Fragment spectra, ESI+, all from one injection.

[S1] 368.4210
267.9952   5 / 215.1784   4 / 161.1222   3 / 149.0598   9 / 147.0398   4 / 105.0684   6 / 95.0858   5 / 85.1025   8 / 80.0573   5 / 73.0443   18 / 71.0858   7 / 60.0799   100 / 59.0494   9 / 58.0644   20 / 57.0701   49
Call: Tentatively docosyl(trimethyl)azanium, CCCCCCCCCCCCCCCCCCCCCC[N+](C)(C)C or a related isomer (C25H54N, [M]+). Class: Organonitrogen compounds. Observed at 5.8 min.
Structure candidates for C25H54N [M]+, most likely first: docosyl(trimethyl)azanium, CCCCCCCCCCCCCCCCCCCCCC[N+](C)(C)C (0.39); something else (0.61)
Peaks: 57.0701: C4H9+; 58.0644: C3H8N+; 60.0799: C3H10N+; 71.0858: C5H11+; 85.1025: C6H13+

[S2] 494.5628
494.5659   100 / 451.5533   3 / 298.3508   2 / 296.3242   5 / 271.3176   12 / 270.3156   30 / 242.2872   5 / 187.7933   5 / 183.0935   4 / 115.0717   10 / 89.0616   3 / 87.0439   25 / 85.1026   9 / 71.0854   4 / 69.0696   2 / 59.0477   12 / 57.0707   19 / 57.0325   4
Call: Best ion formula, uncertain: C34H72N+. Observed at 6.0 min.

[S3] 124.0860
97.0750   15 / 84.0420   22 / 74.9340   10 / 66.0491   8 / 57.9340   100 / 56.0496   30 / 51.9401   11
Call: Losses from the precursor: HCN to 97.0750. Fragments with one fitting formula: 56.0496 C3H6N+. No confident formula. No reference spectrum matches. Observed at 6.0 min.

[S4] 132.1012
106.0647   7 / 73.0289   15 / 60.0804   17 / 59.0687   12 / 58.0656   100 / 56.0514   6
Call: [M+H]+ of C6H13NO2; probably Beta-alanine betaine, C[N+](C)(C)CCC(=O)[O-] or a near isomer. Class: Organonitrogen compounds. Observed at 6.0 min.
Structure candidates for C6H13NO2 [M+H]+, most likely first: Beta-alanine betaine, C[N+](C)(C)CCC(=O)[O-] (0.75); something else (0.25)
Peaks: 58.0656: C3H8N+ dimethyliminium; 60.0804: C3H10N+ protonated trimethylamine; 73.0289: C3H5O2+ loss of C3H9N

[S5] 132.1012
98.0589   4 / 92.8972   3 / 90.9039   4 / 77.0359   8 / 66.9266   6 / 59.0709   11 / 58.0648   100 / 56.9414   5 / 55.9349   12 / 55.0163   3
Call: Ion C6H14NO2+, likely [M+H]+ of C6H13NO2; structure open. Class: Carboxylic acids and derivatives. Observed at 6.1 min.
Peaks: 58.0648: C3H8N+ loss of C3H6O2

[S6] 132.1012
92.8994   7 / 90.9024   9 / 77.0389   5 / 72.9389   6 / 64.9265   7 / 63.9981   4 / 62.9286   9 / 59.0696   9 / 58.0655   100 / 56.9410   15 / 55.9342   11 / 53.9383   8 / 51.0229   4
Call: Ion C6H14NO2+, likely [M+H]+ of C6H13NO2; structure open. Class: Carboxylic acids and derivatives. Observed at 6.1 min.
Peaks: 51.0229: C4H3+ loss of C2H11NO2; 58.0655: C3H8N+ loss of C3H6O2

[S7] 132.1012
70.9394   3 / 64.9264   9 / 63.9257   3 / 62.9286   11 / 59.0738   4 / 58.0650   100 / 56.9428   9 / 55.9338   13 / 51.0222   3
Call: Ion C6H14NO2+, likely [M+H]+ of C6H13NO2; structure open. Class: Carboxylic acids and derivatives. Observed at 6.1 min.
Peaks: 58.0650: C3H8N+ loss of C3H6O2

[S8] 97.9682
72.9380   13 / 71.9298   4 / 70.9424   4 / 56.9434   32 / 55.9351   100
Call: Reads as inorganic or metal-containing ion. Observed at 6.1 min.

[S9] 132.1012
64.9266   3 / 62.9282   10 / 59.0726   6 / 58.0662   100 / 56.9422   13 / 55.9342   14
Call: Ion C6H14NO2+, likely [M+H]+ of C6H13NO2; structure open. Class: Carboxylic acids and derivatives. Observed at 6.1 min.
Peaks: 58.0662: C3H8N+ loss of C3H6O2

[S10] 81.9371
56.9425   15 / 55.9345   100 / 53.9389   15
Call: Reads as inorganic or metal-containing ion. Observed at 6.1 min.

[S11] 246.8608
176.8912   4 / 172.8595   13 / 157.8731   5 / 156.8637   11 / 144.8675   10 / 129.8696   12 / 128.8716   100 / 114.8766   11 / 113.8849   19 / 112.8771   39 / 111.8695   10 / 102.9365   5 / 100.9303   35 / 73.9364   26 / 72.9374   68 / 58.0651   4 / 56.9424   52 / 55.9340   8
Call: Reads as inorganic or metal-containing ion. Observed at 6.1 min.

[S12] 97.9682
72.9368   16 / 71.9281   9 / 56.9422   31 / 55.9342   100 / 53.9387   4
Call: Reads as inorganic or metal-containing ion. Observed at 6.2 min.

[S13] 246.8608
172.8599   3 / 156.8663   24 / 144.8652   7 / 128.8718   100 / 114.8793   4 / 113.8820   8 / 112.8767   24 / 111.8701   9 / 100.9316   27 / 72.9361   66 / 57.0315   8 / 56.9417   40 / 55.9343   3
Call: Reads as inorganic or metal-containing ion. Observed at 6.2 min.

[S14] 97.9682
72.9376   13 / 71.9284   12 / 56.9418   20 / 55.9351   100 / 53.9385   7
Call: Reads as inorganic or metal-containing ion. Observed at 6.2 min.

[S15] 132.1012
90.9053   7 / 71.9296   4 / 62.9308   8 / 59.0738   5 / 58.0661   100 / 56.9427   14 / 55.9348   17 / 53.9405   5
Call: Ion C6H14NO2+, likely [M+H]+ of C6H13NO2; structure open. Observed at 6.2 min.
Peaks: 58.0661: C3H8N+ loss of C3H6O2

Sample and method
Species named by the depositors: Marine sponges, algae and tunicates
Study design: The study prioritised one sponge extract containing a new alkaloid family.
This injection: extract: n-BuOH partition of EtOH extract; method: UPLC-QTOF MS/MS, Agilent 6545; material: marine sponge n-BuOH extract
Project: Marine Specimens Lab
